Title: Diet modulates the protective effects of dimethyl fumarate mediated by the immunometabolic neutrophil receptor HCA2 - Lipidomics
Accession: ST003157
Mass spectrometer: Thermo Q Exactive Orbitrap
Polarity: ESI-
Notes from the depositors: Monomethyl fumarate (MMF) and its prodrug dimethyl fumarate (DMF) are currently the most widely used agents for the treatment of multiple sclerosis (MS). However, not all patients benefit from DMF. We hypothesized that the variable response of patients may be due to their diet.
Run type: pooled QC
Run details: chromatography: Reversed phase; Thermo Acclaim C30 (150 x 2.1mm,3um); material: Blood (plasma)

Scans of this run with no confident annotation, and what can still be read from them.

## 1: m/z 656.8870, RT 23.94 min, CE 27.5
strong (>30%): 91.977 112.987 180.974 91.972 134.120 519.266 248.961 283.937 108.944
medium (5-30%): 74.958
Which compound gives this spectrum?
Likely inorganic or metal-containing ion. Estimated probability 0.80.

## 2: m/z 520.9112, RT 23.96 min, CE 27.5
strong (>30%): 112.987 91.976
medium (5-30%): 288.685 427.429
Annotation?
Likely inorganic or metal-containing ion. Estimated probability 0.65.

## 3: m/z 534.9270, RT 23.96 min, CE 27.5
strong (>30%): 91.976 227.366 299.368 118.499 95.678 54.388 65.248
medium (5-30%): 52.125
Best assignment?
Likely inorganic or metal-containing ion. This scan alone may not settle the call. Estimated probability 0.78.

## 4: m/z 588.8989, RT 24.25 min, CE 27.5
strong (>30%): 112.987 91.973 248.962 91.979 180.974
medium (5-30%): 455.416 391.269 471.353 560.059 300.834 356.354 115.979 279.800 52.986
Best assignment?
Likely inorganic or metal-containing ion. Estimated probability 0.80.

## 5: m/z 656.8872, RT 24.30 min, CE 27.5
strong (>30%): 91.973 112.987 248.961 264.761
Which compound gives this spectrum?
Likely inorganic or metal-containing ion. Estimated probability 0.65.

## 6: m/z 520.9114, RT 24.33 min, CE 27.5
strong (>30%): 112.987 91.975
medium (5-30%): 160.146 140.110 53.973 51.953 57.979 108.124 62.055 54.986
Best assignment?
Likely inorganic or metal-containing ion. This scan alone may not settle the call. Estimated probability 0.78.

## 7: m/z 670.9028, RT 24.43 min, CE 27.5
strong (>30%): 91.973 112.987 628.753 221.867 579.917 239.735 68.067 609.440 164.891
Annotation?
Likely inorganic or metal-containing ion. Estimated probability 0.65.

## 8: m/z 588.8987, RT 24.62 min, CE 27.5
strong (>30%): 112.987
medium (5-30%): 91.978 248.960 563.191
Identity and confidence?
Likely inorganic or metal-containing ion. Estimated probability 0.65.
